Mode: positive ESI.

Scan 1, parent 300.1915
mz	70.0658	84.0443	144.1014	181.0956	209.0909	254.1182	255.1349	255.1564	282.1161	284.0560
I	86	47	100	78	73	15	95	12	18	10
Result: Losses from the precursor: C2H7N to 255.1349. Fragments with one fitting formula: 84.0443 C4H6NO+, 70.0658 C4H8N+. Commonly read as 84.0443 (glutamate or glutamine fragment), 70.0658 (proline immonium), though other structures fit. Candidate ion formulas, none certain: C12H31NO5P+ 0.32; C14H26N3O4+ 0.10. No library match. Retention 460 s.

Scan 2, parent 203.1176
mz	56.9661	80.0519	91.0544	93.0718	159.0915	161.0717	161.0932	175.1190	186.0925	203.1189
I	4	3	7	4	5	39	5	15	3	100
ion	-	-	C7H7+	-	C10H11N2+	C9H9N2O+	-	-	C12H12NO+	C12H15N2O+ precursor
Result: C12H15N2O+; most likely C12H14N2O as [M+H]+. No structure assigned. Estimated probability 0.81. Retention 461 s.

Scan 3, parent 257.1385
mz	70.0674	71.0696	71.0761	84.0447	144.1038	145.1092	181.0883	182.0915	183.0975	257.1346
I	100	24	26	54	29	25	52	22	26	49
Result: Fragments with one fitting formula: 84.0447 C4H6NO+. Commonly read as 84.0447 (glutamate or glutamine fragment), though other structures fit. No formula scored well. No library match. Retention 461 s.

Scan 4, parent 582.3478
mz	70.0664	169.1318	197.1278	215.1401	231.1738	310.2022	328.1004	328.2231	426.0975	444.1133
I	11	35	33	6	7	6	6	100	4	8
ion	-	-	C10H17N2O2+	C10H19N2O3+	C16H23O+	-	-	C16H30N3O4+	-	-
Result: C28H48N5O8+; most likely C28H47N5O8 as [M+H]+. No structure assigned. Estimated probability 0.89. Retention 461 s.

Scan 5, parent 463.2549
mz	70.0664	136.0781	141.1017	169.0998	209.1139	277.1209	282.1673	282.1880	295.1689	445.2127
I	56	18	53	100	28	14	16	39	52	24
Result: No formula scored well. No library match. Retention 462 s.

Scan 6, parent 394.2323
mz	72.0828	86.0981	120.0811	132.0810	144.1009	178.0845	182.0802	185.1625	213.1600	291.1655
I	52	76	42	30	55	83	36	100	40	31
ion	-	-	C8H10N+	C9H10N+	C7H14NO2+	-	C9H12NO3+	-	C11H21N2O2+	-
Result: C20H32N3O5+; most likely C20H31N3O5 as [M+H]+. No structure assigned. Class: Polypeptides. Estimated probability 0.92. Retention 463 s.

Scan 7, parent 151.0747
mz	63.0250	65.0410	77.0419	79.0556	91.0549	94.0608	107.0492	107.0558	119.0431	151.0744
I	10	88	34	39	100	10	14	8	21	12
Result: The ion is C9H11O2+. Retention 464 s.

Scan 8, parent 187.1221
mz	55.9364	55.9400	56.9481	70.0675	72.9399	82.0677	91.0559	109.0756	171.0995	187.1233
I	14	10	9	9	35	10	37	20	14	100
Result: C12H15N2+; most likely C12H14N2 as [M+H]+. No structure assigned. Retention 464 s.

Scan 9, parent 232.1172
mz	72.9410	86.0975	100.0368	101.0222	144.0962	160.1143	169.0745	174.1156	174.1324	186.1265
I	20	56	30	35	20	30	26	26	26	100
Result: C10H18NO5+; most likely C10H17NO5 as [M+H]+. No structure assigned. Retention 464 s.

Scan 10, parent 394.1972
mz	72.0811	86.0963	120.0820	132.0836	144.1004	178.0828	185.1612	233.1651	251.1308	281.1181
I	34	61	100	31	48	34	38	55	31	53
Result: Fragments with one fitting formula: 120.0820 C8H10N+, 86.0963 C5H12N+, 72.0811 C4H10N+. Commonly read as 120.0820 (phenylalanine immonium), 86.0963 (leucine or isoleucine immonium), though other structures fit. No formula scored well. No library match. Retention 466 s.

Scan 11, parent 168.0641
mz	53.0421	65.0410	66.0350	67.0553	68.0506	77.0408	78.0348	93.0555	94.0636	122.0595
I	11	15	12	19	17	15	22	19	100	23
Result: C8H10NO3+; most likely C8H9NO3 as [M+H]+. No structure assigned. Retention 468 s.

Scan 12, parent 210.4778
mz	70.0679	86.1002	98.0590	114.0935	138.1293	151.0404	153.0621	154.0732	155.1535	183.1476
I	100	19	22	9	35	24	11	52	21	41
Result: No formula scored well. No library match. Retention 468 s.

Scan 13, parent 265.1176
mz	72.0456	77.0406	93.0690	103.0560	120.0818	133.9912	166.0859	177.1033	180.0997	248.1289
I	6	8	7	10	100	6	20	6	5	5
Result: Candidate ion formulas, none certain: C13H17N2O4+ 0.57. The first would be C13H16N2O4 as [M+H]+. Under C13H17N2O4+: main product ions: 177.1033 C10H13N2O+, 166.0859 C9H12NO2+, 120.0818 C8H10N+, 93.0690 C7H9+, 72.0456 C3H6NO+. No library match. Retention 468 s.

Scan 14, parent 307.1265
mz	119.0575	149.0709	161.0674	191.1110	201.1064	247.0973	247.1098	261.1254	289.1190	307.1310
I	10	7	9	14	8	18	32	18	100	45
ion	-	C8H9N2O+	-	-	-	C14H15O4+	-	C14H17N2O3+	C15H17N2O4+	C15H19N2O5+ precursor
Result: C15H19N2O5+; most likely C15H18N2O5 as [M+H]+. No structure assigned. Estimated probability 0.79. Retention 468 s.

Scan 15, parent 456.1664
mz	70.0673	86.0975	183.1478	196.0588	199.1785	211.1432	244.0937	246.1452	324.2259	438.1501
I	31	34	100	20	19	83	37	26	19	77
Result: Fragments with one fitting formula: 86.0975 C5H12N+. Commonly read as 86.0975 (leucine or isoleucine immonium), though other structures fit. No formula scored well. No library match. Retention 469 s.

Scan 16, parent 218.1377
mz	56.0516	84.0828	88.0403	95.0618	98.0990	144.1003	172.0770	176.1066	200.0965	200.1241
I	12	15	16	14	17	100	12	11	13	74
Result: Tentative composition C10H20NO4+. The call may need more than this one scan. Much of the strong signal is not assigned to this ion. Retention 469 s.

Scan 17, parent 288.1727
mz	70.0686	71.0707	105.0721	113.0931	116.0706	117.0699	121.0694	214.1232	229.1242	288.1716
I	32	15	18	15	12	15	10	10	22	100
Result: Fragments with one fitting formula: 117.0699 C9H9+, 116.0706 C5H10NO2+. No formula scored well. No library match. Retention 471 s.

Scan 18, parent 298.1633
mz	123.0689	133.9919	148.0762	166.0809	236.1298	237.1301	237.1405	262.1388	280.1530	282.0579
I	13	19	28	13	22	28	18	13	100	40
ion	C7H9NO+•	-	C9H10NO+	-	C13H18NO3+	-	-	-	C15H22NO4+	-
Result: Tentative composition C15H24NO5+. Estimated probability 0.63. Retention 471 s.

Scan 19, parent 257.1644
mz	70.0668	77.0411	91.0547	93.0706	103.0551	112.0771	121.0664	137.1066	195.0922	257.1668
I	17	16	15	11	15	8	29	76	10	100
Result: Fragments with one fitting formula: 103.0551 C8H7+, 93.0706 C7H9+, 91.0547 C7H7+. Commonly read as 91.0547 (benzyl or tropylium), though other structures fit. No formula scored well. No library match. Retention 472 s.

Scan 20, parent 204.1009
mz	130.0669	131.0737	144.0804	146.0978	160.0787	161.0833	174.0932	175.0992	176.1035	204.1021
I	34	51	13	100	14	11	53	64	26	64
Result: Tentative composition C12H14NO2+. The call may need more than this one scan. Retention 473 s.

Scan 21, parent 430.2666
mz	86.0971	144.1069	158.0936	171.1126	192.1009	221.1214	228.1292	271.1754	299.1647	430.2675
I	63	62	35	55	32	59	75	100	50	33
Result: Fragments with one fitting formula: 86.0971 C5H12N+. Commonly read as 86.0971 (leucine or isoleucine immonium), though other structures fit. No formula scored well. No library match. Retention 474 s.

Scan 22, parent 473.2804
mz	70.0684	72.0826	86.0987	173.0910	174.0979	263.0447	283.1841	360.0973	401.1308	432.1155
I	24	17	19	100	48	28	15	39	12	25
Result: Tentative composition C21H38N5O7+. The selected precursor is its M+1 isotope peak. Retention 474 s.

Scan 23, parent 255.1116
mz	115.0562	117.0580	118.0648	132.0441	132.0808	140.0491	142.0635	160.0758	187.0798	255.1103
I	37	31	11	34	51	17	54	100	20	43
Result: Fragments with one fitting formula: 132.0808 C9H10N+, 118.0648 C8H8N+. No formula scored well. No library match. Retention 476 s.

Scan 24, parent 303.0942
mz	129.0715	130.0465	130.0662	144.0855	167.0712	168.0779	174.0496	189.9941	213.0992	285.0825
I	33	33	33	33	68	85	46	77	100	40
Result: Fragments with one fitting formula: 130.0662 C9H8N+. Commonly read as 130.0662 (indole methylene), though other structures fit. No formula scored well. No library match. Retention 476 s.

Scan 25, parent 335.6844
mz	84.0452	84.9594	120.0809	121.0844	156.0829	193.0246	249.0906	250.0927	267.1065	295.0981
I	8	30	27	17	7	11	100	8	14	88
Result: Fragments with one fitting formula: 120.0809 C8H10N+, 84.0452 C4H6NO+. Commonly read as 120.0809 (phenylalanine immonium), though other structures fit. No formula scored well. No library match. Retention 476 s.

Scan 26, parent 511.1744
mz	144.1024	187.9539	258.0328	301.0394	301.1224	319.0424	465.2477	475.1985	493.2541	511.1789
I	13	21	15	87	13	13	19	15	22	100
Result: Losses from the precursor: HCl to 475.1985. Fragments with one fitting formula: 144.1024 C7H14NO2+. No formula scored well. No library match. Retention 476 s.

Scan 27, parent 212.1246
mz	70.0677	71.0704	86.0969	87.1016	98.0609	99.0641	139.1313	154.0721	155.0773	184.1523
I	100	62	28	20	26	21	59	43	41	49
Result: Fragments with one fitting formula: 86.0969 C5H12N+. Commonly read as 86.0969 (leucine or isoleucine immonium), though other structures fit. No formula scored well. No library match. Retention 477 s.

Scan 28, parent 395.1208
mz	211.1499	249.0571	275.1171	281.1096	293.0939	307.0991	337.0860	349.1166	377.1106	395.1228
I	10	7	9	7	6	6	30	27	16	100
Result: Losses from the precursor: H2O to 377.1106, CH2O2 to 349.1166. No formula scored well. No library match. Retention 477 s.

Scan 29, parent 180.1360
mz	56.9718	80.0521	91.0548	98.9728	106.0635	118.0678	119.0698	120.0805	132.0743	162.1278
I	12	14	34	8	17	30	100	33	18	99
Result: Fragments with one fitting formula: 120.0805 C8H10N+. Commonly read as 120.0805 (phenylalanine immonium), though other structures fit. No formula scored well. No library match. Retention 478 s.

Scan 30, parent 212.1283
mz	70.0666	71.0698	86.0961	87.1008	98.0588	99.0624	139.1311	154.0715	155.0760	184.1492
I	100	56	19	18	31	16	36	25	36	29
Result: Tentative composition C11H18NO3+. Retention 478 s.

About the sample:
Source given for the study: vinegar
MS platform: Agilent 5977B,  TripleTOF5600
Material: commercial vinegar
Data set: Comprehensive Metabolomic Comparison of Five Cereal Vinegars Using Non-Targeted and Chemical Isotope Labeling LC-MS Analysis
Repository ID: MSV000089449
